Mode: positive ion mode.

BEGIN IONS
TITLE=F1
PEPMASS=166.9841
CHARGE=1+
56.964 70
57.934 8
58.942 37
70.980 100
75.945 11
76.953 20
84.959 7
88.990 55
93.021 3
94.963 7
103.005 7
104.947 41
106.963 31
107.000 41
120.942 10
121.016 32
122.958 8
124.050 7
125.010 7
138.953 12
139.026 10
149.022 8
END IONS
Reads as inorganic or metal-containing ion. Estimated probability 0.80. It comes off at 1034 s.

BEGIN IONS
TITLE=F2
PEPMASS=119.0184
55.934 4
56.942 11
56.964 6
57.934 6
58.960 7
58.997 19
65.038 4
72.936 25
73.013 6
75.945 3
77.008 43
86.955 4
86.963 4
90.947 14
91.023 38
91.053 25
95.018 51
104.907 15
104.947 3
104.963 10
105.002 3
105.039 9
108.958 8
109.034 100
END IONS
Probably not a sample metabolite as such: magnesium adduct ion, MgC2H7O4+. Estimated probability 0.69. It comes off at 1034 s.

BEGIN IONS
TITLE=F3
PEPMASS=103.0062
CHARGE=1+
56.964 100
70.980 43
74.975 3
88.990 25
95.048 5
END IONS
Probably not a sample metabolite as such: calcium adduct ion, CaC2H7O2+. Estimated probability 0.87. It comes off at 1035 s.

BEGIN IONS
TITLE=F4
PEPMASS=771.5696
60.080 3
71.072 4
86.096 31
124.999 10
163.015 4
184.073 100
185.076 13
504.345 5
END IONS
Best ion formula, uncertain: C43H81NO8P+. The selected precursor is its M+1 isotope peak. Estimated probability 0.72. It comes off at 1035 s.

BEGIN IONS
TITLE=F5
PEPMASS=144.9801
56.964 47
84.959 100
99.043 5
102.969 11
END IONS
Reads as inorganic or metal-containing ion. A better scan would help confirm this. Estimated probability 0.78. It comes off at 1038 s.

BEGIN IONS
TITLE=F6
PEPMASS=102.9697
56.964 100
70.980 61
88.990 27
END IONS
Reads as inorganic or metal-containing ion. Estimated probability 0.80. It comes off at 1038 s.

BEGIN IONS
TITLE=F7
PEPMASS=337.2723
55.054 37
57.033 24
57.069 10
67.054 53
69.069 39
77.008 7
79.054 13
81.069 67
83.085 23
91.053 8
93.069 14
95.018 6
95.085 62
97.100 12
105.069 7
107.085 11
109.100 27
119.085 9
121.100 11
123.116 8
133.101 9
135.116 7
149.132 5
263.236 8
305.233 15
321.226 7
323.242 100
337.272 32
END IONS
Ion formula C21H37O3+; adduct and structure open. Possibly formed in the source. Estimated probability 1.00. It comes off at 1038 s.
Peak assignments: 337.272 precursor; 149.132 C11H17+; 135.116 C10H15+; 133.101 C10H13+; 123.116 C9H15+; 121.100 C9H13+; 119.085 C9H11+; 109.100 C8H13+; 107.085 C8H11+; 105.069 C8H9+; 97.100 C7H13+; 95.085 C7H11+; 93.069 C7H9+; 91.053 C7H7+; 83.085 C6H11+; 81.069 C6H9+; 79.054 C6H7+; 69.069 C5H9+; 67.054 C5H7+; 57.069 C4H9+; 57.033 C3H5O+; 55.054 C4H7+

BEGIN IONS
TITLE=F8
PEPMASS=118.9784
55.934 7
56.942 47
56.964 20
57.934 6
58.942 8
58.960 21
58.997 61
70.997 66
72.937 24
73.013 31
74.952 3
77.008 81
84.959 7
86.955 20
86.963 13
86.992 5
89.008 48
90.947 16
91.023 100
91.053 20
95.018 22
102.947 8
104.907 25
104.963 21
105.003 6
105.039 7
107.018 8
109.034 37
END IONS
Probably not a sample metabolite as such: iron adduct ion, FeC2H7O2+. A better scan would help confirm this. Estimated probability 0.95. It comes off at 1038 s.

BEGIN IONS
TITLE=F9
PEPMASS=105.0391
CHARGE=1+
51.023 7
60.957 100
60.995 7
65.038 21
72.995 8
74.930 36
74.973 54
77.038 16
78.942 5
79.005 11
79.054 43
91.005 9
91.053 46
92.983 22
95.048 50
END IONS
No formula scored well. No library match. It comes off at 1038 s.

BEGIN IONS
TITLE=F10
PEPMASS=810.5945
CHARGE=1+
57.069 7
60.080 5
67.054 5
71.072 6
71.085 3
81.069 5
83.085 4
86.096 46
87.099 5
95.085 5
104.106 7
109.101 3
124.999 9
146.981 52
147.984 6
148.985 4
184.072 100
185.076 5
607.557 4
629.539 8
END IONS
C46H85NO8P+; most likely C46H84NO8P as [M+H]+. No structure assigned. Class: Glycerophospholipids. A better scan would help confirm this. Estimated probability 0.81. It comes off at 1039 s.
Peak assignments: 184.072 C5H15NO4P+; 124.999 C2H6O4P+; 104.106 C5H14NO+; 95.085 C7H11+; 86.096 C5H12N+; 81.069 C6H9+; 67.054 C5H7+; 60.080 C3H10N+; 57.069 C4H9+

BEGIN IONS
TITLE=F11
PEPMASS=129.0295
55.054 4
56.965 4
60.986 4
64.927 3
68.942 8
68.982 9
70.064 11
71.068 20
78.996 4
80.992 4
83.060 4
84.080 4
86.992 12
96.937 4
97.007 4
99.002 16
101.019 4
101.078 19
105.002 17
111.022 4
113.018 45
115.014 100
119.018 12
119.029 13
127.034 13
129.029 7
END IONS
Probably not a sample metabolite as such: magnesium adduct ion, MgC6H5N2+. Estimated probability 0.91. It comes off at 1039 s.

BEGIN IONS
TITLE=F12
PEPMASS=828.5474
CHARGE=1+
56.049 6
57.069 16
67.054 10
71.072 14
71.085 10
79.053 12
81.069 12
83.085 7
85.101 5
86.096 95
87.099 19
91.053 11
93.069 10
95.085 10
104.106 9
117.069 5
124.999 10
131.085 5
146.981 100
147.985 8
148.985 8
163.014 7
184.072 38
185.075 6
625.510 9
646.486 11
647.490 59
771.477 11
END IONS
C46H80NNaO8P+; most likely C46H80NO8P as [M+Na]+. No structure assigned. Class: Glycerophospholipids. Estimated probability 0.82. It comes off at 1039 s.
Peak assignments: 771.477 C42H71NNaO8P+•; 146.981 C2H5NaO4P+; 131.085 C10H11+; 117.069 C9H9+; 104.106 C5H14NO+; 95.085 C7H11+; 93.069 C7H9+; 91.053 C7H7+; 86.096 C5H12N+; 85.101 C6H13+; 83.085 C6H11+; 81.069 C6H9+; 79.053 C6H7+; 71.085 C5H11+; 67.054 C5H7+; 57.069 C4H9+; 56.049 C3H6N+

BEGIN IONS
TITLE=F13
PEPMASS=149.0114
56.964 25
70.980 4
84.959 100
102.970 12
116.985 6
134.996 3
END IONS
Probably not a sample metabolite as such: calcium adduct ion, CaC3H9O4+. Estimated probability 0.96. It comes off at 1039 s.

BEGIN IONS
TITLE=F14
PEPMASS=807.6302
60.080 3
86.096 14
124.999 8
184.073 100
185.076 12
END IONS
Best ion formula, uncertain: C45H89N2NaO6P+. A better scan would help confirm this. Estimated probability 0.72. It comes off at 1040 s.
Peak assignments: 86.096 C5H12N+

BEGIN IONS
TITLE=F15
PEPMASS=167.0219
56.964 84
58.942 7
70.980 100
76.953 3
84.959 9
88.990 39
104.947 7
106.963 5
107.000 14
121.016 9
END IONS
Reads as inorganic or metal-containing ion. Estimated probability 0.80. It comes off at 1040 s.

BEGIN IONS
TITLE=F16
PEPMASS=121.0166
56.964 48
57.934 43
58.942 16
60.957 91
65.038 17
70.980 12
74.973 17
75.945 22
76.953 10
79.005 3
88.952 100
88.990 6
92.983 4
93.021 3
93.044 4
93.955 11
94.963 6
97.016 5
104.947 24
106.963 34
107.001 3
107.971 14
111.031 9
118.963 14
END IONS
Reads as inorganic or metal-containing ion. Estimated probability 0.80. It comes off at 1041 s.

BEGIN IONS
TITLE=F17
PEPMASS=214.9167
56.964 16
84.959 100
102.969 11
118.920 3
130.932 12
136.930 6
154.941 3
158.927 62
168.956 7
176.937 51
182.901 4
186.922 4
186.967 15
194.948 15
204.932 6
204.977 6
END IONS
Reads as inorganic or metal-containing ion. Estimated probability 0.80. It comes off at 1042 s.

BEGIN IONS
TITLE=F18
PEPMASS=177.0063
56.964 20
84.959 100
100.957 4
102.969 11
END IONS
Reads as inorganic or metal-containing ion. Estimated probability 0.80. It comes off at 1042 s.

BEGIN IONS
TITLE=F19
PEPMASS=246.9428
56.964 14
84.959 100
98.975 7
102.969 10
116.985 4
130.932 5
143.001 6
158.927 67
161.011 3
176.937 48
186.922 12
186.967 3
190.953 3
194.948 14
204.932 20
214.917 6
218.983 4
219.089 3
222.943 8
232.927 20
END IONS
Reads as inorganic or metal-containing ion. Estimated probability 0.80. It comes off at 1042 s.

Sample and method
Species: Homo sapiens
Mass spectrometer: Orbitrap Fusion Lumos
Material: plasma (NIST RM 8231 suite)
Group: suite 3 material B
Extract: cold ethanol protein precipitation
Method: C18 HSS T3, positive mode
Project: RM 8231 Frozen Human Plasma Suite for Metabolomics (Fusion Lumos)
